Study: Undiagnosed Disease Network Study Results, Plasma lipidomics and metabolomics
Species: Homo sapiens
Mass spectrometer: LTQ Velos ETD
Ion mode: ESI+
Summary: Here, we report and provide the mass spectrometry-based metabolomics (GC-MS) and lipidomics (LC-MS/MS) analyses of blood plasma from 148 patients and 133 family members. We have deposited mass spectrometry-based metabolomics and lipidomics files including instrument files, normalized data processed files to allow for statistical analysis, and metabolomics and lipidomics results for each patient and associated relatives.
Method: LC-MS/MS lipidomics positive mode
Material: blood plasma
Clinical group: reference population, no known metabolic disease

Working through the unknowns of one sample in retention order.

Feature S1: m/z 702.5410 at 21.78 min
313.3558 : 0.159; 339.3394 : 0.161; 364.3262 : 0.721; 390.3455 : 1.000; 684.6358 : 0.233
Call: Tentative composition C39H77NO7P+. A better scan would help confirm this.

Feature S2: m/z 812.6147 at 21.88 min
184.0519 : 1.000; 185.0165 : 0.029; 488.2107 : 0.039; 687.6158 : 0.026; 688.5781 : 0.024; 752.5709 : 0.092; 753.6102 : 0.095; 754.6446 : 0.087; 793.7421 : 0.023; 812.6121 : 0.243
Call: Lipid PC 38:3 (C46H86NO8P, [M+H]+); chains and positions are not fixed. A better scan would help confirm this.

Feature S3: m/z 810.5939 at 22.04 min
146.9818 : 1.000 C2H5NaO4P+; 184.0733 : 0.415; 265.2527 : 0.022; 467.2532 : 0.059 C23H41NaO6P+; 605.5503 : 0.465 C39H73O4+; 606.5542 : 0.128; 627.5308 : 0.713 C39H72NaO4+; 628.5359 : 0.210; 751.5224 : 0.220 C41H77NaO8P+ (C3H9N lost); 752.5290 : 0.076; 810.5990 : 0.092 C44H86NNaO8P+ precursor
Call: Tentative composition C44H86NNaO8P+. A better scan would help confirm this.

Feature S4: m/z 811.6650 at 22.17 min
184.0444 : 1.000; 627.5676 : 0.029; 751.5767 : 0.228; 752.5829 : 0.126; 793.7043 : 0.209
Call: Tentative composition C45H93N2NaO6P+. A better scan would help confirm this.

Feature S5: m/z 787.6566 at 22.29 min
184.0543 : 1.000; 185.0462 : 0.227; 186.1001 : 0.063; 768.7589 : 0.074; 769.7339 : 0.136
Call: Tentative composition C45H90N2O6P+. The selected precursor is its M+2 isotope peak.

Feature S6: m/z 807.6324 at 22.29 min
146.9817 : 0.114 C2H5NaO4P+; 584.5764 : 0.027; 602.5871 : 0.024; 624.5681 : 1.000; 625.5723 : 0.087; 748.5610 : 0.373 C42H80NNaO6P+ (C3H9N lost); 749.5667 : 0.035; 807.6344 : 0.033 C45H89N2NaO6P+ precursor
Call: Tentatively the lipid SM 40:2;O2 (C45H89N2O6P, [M+Na]+).

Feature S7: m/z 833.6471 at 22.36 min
146.9817 : 0.100 C2H5NaO4P+; 610.5917 : 0.031; 650.5840 : 1.000; 774.5759 : 0.249 C44H82NNaO6P+ (C3H9N lost); 833.6537 : 0.025 C47H91N2NaO6P+ precursor
Call: Probably SM 42:3;O2, C47H91N2O6P, as [M+Na]+.

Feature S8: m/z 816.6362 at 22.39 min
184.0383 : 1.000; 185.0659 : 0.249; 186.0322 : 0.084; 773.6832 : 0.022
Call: Tentatively the lipid PC 38:2 (C46H88NO8P, [M+H]+). The selected precursor is its M+2 isotope peak.
